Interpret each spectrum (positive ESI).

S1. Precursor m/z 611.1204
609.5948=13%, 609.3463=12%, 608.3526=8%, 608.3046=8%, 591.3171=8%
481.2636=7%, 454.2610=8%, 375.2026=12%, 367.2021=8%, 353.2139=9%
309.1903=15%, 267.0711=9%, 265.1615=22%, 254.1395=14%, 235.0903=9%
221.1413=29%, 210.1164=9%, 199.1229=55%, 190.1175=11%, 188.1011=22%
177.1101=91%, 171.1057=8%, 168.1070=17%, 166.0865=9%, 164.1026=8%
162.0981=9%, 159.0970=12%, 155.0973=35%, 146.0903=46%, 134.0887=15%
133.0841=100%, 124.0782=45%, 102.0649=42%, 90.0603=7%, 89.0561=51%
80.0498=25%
By mass alone: 146.0903 C5H12N3O2+, 80.0498 C5H6N+. Tentative formulas, best first: C20H28N4O16P+ (74% of fragment height). Retention 3.3 min.

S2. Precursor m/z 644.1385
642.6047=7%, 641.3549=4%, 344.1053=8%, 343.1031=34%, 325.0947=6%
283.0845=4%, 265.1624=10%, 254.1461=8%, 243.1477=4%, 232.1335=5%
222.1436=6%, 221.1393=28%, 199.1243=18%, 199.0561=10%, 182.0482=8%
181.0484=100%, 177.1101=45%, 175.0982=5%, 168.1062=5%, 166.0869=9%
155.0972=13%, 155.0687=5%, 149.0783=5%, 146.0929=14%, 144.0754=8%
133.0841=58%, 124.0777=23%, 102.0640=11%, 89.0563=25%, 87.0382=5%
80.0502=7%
By mass alone: 102.0640 C3H8N3O+, 80.0502 C5H6N+. Retention 3.3 min.

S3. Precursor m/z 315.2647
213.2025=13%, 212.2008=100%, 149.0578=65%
Tentatively carboxymethyl-[3-(decanoylamino)propyl]-dimethylazanium, CCCCCCCCCC(=O)NCCC[N+](C)(C)CC(=O)O (C17H34N2O3, [M+H]+). A better scan would help confirm this. (p = 0.68). Retention 3.3 min.
Assigned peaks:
m/z 149.0578 C9H9O2+ (loss of C8H26N2O)
m/z 212.2008 C13H26NO+ (loss of C4H9NO2)
Structure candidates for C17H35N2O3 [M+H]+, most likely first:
carboxymethyl-[3-(decanoylamino)propyl]-dimethylazanium, CCCCCCCCCC(=O)NCCC[N+](C)(C)CC(=O)O, p=0.68
none of these, p=0.32

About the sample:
Organism or sample type: Homo sapiens
Acquired on: maXis
Clinical group: healthy
Material: skin
Dataset: DrugMetabolism
Repository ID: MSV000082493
